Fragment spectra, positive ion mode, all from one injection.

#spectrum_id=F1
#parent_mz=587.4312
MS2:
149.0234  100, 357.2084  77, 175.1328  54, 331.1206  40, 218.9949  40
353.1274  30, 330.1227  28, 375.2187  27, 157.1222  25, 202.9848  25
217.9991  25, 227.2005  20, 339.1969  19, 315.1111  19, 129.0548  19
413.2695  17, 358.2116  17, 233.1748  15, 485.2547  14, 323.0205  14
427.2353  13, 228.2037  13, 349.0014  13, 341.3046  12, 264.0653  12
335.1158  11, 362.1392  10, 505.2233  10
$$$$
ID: Fragments with one fitting formula: 129.0548 C6H9O3+. Elutes at 43.7 min.

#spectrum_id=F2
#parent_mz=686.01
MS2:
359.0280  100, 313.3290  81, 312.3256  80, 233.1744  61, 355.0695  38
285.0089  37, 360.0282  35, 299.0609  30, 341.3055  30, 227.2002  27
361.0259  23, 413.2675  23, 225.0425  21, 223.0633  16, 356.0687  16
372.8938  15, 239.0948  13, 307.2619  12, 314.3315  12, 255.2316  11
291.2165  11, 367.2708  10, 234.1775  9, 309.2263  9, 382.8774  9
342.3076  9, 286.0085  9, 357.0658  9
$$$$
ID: Likely siloxane background ion. (p = 0.95). Elutes at 43.8 min.

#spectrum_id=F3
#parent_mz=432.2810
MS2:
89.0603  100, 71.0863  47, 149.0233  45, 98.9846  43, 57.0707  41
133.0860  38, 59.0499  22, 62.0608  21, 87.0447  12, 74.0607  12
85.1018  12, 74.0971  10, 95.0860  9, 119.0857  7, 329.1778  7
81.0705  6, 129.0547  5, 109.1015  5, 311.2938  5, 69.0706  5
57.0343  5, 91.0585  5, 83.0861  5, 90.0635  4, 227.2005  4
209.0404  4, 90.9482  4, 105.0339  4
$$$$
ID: Fragments with one fitting formula: 119.0857 C9H11+, 109.1015 C8H13+, 95.0860 C7H11+, 89.0603 C4H9O2+, 87.0447 C4H7O2+, 85.1018 C6H13+, 81.0705 C6H9+, 74.0971 C4H12N+, 74.0607 C3H8NO+, 71.0863 C5H11+, 69.0706 C5H9+, 62.0608 C2H8NO+, 59.0499 C3H7O+, 57.0707 C4H9+. Elutes at 43.8 min.

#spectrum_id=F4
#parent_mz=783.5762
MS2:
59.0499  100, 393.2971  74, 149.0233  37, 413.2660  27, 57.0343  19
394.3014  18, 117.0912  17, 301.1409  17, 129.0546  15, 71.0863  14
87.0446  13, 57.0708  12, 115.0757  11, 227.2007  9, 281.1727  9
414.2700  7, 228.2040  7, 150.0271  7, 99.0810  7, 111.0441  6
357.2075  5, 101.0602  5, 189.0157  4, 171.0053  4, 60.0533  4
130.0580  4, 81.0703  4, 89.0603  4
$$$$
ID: Fragments with one fitting formula: 117.0912 C6H13O2+, 115.0757 C6H11O2+, 99.0810 C6H11O+, 87.0446 C4H7O2+, 71.0863 C5H11+, 59.0499 C3H7O+, 57.0343 C3H5O+. Elutes at 43.8 min.

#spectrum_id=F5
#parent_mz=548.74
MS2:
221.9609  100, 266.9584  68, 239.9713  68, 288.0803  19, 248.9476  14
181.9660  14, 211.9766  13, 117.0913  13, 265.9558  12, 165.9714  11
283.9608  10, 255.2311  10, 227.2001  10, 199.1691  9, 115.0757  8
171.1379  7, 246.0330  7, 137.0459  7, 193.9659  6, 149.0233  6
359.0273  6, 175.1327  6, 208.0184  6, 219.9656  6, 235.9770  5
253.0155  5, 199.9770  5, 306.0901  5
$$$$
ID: Fragments with one fitting formula: 117.0913 C6H13O2+, 115.0757 C6H11O2+. Elutes at 43.8 min.

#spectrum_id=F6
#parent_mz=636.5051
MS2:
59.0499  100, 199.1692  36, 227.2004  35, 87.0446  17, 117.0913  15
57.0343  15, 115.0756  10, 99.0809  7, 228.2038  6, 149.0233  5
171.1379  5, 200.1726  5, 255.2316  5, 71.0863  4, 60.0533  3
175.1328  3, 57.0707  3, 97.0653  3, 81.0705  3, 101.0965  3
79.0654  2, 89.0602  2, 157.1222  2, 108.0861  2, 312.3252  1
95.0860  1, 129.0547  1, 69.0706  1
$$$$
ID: Fragments with one fitting formula: 117.0913 C6H13O2+, 115.0756 C6H11O2+, 99.0809 C6H11O+, 87.0446 C4H7O2+, 59.0499 C3H7O+, 57.0343 C3H5O+. Elutes at 43.8 min.

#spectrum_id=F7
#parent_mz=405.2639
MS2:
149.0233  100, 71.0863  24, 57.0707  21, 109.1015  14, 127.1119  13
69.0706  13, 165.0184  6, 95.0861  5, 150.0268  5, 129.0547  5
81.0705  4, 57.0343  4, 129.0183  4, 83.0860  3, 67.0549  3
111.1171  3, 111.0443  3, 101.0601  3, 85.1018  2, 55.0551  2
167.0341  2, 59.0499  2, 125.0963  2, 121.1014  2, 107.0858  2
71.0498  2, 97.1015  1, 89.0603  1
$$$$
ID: Fragments with one fitting formula: 127.1119 C8H15O+, 109.1015 C8H13+, 71.0863 C5H11+, 69.0706 C5H9+, 57.0707 C4H9+. Elutes at 43.8 min.

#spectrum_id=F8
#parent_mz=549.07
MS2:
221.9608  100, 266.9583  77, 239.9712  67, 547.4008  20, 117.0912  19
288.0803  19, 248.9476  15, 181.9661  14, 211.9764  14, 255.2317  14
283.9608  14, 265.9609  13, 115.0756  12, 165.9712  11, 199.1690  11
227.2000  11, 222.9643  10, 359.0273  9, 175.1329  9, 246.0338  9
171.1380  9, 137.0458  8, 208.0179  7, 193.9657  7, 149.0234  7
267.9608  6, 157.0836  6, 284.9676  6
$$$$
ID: Fragments with one fitting formula: 117.0912 C6H13O2+, 115.0756 C6H11O2+. Elutes at 43.8 min.

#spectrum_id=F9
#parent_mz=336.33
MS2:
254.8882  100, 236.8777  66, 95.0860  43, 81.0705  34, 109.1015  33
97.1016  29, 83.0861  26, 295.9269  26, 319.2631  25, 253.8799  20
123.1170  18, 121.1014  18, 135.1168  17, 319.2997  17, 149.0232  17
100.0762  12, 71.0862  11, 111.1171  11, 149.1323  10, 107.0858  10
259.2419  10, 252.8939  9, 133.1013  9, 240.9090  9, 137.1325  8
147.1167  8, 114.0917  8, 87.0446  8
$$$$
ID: Fragments with one fitting formula: 123.1170 C9H15+, 121.1014 C9H13+, 114.0917 C6H12NO+, 111.1171 C8H15+, 109.1015 C8H13+, 107.0858 C8H11+, 100.0762 C5H10NO+, 97.1016 C7H13+, 95.0860 C7H11+, 87.0446 C4H7O2+, 83.0861 C6H11+, 81.0705 C6H9+, 71.0862 C5H11+. Elutes at 43.9 min.

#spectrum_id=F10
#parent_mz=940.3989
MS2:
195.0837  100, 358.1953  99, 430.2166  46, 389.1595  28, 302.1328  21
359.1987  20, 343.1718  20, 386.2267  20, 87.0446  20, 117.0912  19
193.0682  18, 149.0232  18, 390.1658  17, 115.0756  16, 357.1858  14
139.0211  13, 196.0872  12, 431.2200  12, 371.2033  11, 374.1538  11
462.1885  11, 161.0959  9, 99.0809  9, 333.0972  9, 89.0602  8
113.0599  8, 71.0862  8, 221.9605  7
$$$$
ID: Fragments with one fitting formula: 117.0912 C6H13O2+, 115.0756 C6H11O2+, 113.0599 C6H9O2+, 99.0809 C6H11O+, 89.0602 C4H9O2+, 87.0446 C4H7O2+, 71.0862 C5H11+. Elutes at 43.9 min.

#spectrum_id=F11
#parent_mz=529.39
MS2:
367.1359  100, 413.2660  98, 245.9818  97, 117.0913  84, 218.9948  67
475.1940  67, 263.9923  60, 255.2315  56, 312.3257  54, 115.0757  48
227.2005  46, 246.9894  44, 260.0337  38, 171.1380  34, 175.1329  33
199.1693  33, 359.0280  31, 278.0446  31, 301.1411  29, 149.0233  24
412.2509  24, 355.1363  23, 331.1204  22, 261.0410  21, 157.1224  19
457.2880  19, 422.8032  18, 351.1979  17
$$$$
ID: Fragments with one fitting formula: 117.0913 C6H13O2+, 115.0757 C6H11O2+. Elutes at 43.9 min.

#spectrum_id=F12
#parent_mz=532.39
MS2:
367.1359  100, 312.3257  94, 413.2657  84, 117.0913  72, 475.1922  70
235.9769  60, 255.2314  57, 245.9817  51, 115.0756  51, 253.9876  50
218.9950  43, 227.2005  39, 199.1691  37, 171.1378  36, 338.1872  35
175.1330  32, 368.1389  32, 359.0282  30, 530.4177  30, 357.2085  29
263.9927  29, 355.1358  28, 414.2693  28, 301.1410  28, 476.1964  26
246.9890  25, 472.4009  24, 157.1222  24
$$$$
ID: Fragments with one fitting formula: 117.0913 C6H13O2+, 115.0756 C6H11O2+. Elutes at 43.9 min.

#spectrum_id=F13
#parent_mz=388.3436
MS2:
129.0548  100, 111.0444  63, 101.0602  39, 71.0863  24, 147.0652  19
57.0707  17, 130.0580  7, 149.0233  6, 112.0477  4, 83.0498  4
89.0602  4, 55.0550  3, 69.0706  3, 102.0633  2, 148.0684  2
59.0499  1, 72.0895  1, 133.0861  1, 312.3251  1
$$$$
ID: Fragments with one fitting formula: 111.0444 C6H7O2+, 101.0602 C5H9O2+, 71.0863 C5H11+, 57.0707 C4H9+. Elutes at 43.9 min.

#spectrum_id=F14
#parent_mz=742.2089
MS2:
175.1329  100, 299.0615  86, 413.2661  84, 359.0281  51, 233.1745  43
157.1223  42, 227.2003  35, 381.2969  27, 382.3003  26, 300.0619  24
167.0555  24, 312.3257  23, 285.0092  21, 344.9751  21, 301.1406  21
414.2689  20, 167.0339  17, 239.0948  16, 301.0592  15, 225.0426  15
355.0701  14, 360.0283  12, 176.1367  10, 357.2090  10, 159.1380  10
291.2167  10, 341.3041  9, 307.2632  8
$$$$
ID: Likely siloxane background ion. (p = 0.95). Elutes at 44.0 min.

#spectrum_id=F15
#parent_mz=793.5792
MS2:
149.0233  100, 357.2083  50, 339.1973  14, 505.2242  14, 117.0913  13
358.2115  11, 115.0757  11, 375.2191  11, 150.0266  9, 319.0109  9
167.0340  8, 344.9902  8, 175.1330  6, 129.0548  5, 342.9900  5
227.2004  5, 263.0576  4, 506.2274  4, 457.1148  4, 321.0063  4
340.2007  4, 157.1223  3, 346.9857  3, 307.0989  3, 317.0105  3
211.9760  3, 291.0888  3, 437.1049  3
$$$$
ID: Fragments with one fitting formula: 117.0913 C6H13O2+, 115.0757 C6H11O2+. Elutes at 44.0 min.

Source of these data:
Organism: Theonella swinhoei
Acquired on: Q Exactive
Study design: Extracts of whole Theonella swinhoei (yellow chemotype) sponge were compared with two Entotheonella-enriched cell fractions obtained by differential centrifugation. The aim is to link the sponge's polyketides and modified peptides to the Entotheonella symbiont.
Strain: yellow chemotype
Material: whole sponge
Data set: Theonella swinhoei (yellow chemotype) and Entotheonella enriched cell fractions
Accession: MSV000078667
